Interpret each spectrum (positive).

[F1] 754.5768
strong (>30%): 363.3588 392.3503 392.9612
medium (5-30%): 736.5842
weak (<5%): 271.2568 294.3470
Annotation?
The ion is C43H81NO7P+. This scan alone may not settle the call. Eluted at 22.9 min.

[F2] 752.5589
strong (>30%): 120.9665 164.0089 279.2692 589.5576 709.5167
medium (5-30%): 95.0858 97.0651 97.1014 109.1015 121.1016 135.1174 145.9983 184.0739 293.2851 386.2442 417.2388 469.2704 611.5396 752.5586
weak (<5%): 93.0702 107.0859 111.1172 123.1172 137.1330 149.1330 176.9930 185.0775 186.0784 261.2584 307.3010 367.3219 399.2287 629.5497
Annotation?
Best ion formula, uncertain: C41H80NNaO7P+. Likely class: Glycerophospholipids. This scan alone may not settle the call. Eluted at 23.1 min.
Annotated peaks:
  95.0858 C7H11+
  97.0651 C6H9O+
  97.1014 C7H13+
  109.1015 C8H13+
  111.1172 C8H15+
  121.1016 C9H13+
  123.1172 C9H15+
  135.1174 C10H15+
  145.9983 C2H6NNaO3P+
  164.0089 C2H8NNaO4P+
  176.9930 C3H7NaO5P+
  261.2584 C19H33+
  279.2692 C19H35O+
  293.2851 C20H37O+
  386.2442 C18H38NNaO4P+
  417.2388 C19H39NaO6P+
  469.2704 C23H43NaO6P+
  611.5396 C39H72NaO3+
  629.5497 C39H74NaO4+
  709.5167 C39H75NaO7P+
  752.5586 C41H80NNaO7P+ precursor

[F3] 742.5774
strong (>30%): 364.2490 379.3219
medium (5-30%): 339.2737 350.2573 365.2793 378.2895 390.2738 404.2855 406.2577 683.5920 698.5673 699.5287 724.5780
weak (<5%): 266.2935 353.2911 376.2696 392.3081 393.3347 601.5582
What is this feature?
Best ion formula, uncertain: C42H81NO7P+. Likely class: Glycerophospholipids. Eluted at 22.7 min.
Annotated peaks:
  364.2490 C21H34NO4+
  379.3219 C24H43O3+

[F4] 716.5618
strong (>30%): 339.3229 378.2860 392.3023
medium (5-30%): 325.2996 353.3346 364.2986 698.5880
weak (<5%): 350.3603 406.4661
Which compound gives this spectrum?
Best ion formula, uncertain: C40H79NO7P+. This scan alone may not settle the call. Eluted at 22.7 min.

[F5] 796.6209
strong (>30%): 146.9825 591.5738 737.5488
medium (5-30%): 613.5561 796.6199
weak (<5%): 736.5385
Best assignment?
Best ion formula, uncertain: C44H88NNaO7P+. Likely class: Glycerophospholipids. Eluted at 23.0 min.
Annotated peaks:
  146.9825 C2H5NaO4P+
  591.5738 C39H75O3+
  737.5488 C41H79NaO7P+
  796.6199 C44H88NNaO7P+ precursor

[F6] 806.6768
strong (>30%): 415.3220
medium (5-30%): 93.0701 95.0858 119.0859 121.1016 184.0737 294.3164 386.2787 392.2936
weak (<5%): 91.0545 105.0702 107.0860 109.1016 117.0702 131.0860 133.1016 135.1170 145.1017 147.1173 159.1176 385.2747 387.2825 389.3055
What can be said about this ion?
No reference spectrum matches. No confident formula. By mass alone: 121.1016 C9H13+, 119.0859 C9H11+, 95.0858 C7H11+, 93.0701 C7H9+. Eluted at 23.0 min.

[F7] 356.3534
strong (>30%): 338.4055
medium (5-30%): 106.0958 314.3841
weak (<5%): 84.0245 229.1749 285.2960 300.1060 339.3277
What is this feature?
The ion is C22H46NO2+. Much of the strong signal is not assigned to this ion. Eluted at 22.7 min.

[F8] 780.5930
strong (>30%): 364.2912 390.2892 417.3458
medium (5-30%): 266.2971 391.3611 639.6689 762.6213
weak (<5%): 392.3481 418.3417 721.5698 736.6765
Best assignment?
Best ion formula, uncertain: C45H83NO7P+. Likely class: Glycerophospholipids. Eluted at 22.7 min.

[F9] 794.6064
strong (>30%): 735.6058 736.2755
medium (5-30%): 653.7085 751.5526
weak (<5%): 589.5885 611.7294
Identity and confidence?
Tentatively the lipid PC O-36:2 (C44H86NO7P, [M+Na]+). This scan alone may not settle the call. Eluted at 22.8 min.
Annotated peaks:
  735.6058 C43H85NaO5P+

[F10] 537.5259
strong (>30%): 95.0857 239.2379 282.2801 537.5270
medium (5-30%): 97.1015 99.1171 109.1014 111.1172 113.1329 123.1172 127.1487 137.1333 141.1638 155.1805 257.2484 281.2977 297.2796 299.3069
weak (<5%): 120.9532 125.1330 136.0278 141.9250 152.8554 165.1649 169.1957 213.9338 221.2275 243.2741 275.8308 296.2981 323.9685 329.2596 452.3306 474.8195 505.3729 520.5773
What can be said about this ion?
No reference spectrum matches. No confident formula. By mass alone: 169.1957 C12H25+, 165.1649 C12H21+, 155.1805 C11H23+, 141.1638 C10H21+, 137.1333 C10H17+, 127.1487 C9H19+, 125.1330 C9H17+, 123.1172 C9H15+, 113.1329 C8H17+, 111.1172 C8H15+, 109.1014 C8H13+, 99.1171 C7H15+, 97.1015 C7H13+, 95.0857 C7H11+. Eluted at 22.7 min.

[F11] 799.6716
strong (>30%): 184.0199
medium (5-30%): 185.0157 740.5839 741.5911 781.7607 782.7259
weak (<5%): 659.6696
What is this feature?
Best ion formula, uncertain: C46H92N2O6P+. This scan alone may not settle the call. Eluted at 22.8 min.

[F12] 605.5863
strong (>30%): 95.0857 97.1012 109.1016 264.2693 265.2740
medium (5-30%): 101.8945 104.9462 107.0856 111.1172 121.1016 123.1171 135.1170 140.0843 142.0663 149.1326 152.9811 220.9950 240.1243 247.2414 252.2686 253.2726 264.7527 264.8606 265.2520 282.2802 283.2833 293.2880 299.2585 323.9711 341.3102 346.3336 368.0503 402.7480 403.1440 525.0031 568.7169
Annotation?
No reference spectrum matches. No confident formula. By mass alone: 149.1326 C11H17+, 142.0663 C10H8N+, 135.1170 C10H15+, 123.1171 C9H15+, 121.1016 C9H13+, 111.1172 C8H15+, 109.1016 C8H13+, 107.0856 C8H11+, 97.1012 C7H13+, 95.0857 C7H11+. Eluted at 22.9 min.

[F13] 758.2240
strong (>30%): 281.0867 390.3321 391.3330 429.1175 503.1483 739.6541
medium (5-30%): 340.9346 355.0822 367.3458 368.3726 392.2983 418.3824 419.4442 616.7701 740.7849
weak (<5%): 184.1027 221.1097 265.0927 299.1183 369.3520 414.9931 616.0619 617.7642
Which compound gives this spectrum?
Reads as siloxane background ion. This scan alone may not settle the call. Eluted at 23.1 min.

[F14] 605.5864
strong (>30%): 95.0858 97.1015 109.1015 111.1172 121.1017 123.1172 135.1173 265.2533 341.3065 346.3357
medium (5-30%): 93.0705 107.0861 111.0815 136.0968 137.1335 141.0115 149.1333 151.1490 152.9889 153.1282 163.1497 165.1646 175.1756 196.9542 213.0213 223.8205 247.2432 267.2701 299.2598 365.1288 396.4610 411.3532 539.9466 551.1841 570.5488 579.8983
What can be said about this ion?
Reads as inorganic or metal-containing ion. This scan alone may not settle the call. Eluted at 22.8 min.

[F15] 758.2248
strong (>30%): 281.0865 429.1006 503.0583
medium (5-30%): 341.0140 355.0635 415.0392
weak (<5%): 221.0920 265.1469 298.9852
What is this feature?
Reads as siloxane background ion. This scan alone may not settle the call. Eluted at 22.9 min.

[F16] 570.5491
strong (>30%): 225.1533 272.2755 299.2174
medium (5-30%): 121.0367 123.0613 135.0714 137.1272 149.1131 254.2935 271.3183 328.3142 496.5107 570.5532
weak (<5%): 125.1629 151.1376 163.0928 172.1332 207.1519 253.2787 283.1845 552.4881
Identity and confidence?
Best ion formula, uncertain: C35H72NO4+. This scan alone may not settle the call. Much of the strong signal is not assigned to this ion. Eluted at 22.8 min.

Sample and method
Species: Homo sapiens
Instrument: LTQ Orbitrap Velos
Time: 48 h
Strain: HEK293T
Treatment: viral protein NSP10 plasmid
Material: cells
Project: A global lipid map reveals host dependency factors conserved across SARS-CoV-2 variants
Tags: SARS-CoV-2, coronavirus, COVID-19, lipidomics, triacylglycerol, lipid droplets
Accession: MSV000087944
